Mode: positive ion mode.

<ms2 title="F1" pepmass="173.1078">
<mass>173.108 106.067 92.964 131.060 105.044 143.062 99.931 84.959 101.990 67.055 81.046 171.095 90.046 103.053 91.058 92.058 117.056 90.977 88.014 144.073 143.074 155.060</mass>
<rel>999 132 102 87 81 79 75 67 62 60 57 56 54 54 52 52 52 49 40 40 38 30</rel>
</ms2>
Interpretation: Tentative composition C11H13N2+. A better scan would help confirm this. RT 19 s.

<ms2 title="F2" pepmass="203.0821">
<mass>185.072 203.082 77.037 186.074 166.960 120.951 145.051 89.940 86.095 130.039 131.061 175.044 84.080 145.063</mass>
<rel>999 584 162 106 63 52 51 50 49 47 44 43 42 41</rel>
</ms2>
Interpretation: Tentatively Vasicinone, O=c1c2ccccc2nc2n1CCC2O (C11H10N2O2, [M+H]+). RT 21 s.
Annotated peaks: 131.061 C8H7N2+ | 185.072 C11H9N2O+ | 203.082 C11H11N2O2+ (precursor)
Possible structures for C11H10N2O2 [M+H]+ (probability): Vasicinone, O=c1c2ccccc2nc2n1CCC2O, p=0.57 | not listed, p=0.43

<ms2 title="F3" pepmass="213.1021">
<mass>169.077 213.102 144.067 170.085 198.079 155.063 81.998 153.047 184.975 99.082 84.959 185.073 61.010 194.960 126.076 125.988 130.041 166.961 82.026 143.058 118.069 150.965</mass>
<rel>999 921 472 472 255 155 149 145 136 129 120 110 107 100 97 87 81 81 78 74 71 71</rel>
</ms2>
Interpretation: Tentatively Harmine, COc1ccc2c(c1)[nH]c1c(C)nccc12 (C13H12N2O, [M+H]+). RT 24 s.
Annotated peaks: 169.077 C11H9N2+ | 170.085 C11H10N2+• | 198.079 C12H10N2O+• | 213.102 C13H13N2O+ (precursor)
Possible structures for C13H12N2O [M+H]+ (probability): Harmine, COc1ccc2c(c1)[nH]c1c(C)nccc12, p=0.57 | 6-Methoxyharman, COc1ccc2[nH]c3c(C)nccc3c2c1, p=0.06 | 7-methoxy-1-methyl-2H-pyrido[3,4-b]indole, COc1ccc2c3cc[nH]c(C)c-3nc2c1, p=0.04 | not listed, p=0.33

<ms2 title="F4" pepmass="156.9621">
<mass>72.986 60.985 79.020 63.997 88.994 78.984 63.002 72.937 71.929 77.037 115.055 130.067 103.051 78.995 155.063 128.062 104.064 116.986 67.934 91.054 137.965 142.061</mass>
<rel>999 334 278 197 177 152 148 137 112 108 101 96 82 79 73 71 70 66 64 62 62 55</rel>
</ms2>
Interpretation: No formula scored well. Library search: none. RT 25 s.

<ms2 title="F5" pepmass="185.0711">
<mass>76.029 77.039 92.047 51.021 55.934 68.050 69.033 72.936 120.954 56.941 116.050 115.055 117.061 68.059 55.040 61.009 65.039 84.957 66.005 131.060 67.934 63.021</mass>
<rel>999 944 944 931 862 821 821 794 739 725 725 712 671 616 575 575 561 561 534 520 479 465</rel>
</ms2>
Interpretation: Ion formula C11H9N2O+; adduct and structure open. Another ion of the same compound would help confirm this. Much of the strong signal is not assigned to this ion. RT 32 s.

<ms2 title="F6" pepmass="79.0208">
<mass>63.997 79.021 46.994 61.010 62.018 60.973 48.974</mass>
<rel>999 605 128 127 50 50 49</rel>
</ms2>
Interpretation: [M+H]+ of C2H6OS, probably Dimethyl sulfoxide, C[S+](C)[O-]. RT 32 s.
Annotated peaks: 48.974 HOS+ | 61.010 C2H5S+ | 79.021 C2H7OS+ (precursor)
Possible structures for C2H6OS [M+H]+ (probability): Dimethyl sulfoxide, C[S+](C)[O-], p=0.78 | not listed, p=0.22

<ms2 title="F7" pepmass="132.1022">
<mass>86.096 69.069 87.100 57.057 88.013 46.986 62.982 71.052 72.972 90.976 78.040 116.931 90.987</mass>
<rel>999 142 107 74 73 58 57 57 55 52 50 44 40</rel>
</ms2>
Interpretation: [M+H]+ of C6H13NO2; a weak lead is Leucine, CC(C)CC(N)C(=O)O or something close to it. Class: Carboxylic acids and derivatives. A better scan would help confirm this. RT 36 s.
Annotated peaks: 69.069 C5H9+ | 86.096 C5H12N+
Possible structures for C6H13NO2 [M+H]+ (probability): Leucine, CC(C)CC(N)C(=O)O, p=0.58 | Isoleucine, CCC(C)C(N)C(=O)O, p=0.11 | not listed, p=0.31

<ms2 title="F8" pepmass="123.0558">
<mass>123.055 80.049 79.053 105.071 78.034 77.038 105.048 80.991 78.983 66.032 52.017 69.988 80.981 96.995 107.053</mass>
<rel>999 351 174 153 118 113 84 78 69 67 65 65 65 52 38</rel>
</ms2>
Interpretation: Ion formula C6H7N2O+; adduct and structure open. A better scan would help confirm this. RT 41 s.

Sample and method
Sample origin: Pseudomonas aeruginosa
MS platform: timsTOF Pro
Preparation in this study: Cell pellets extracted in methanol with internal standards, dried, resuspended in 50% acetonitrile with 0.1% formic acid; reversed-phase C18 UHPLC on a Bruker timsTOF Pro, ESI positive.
Medium: LB medium
Strain: isolate CH2690
Method: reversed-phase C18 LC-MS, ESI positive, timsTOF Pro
Extract: methanol
Material: bacterial cell pellet
Time: grown to OD600 about 2
Study: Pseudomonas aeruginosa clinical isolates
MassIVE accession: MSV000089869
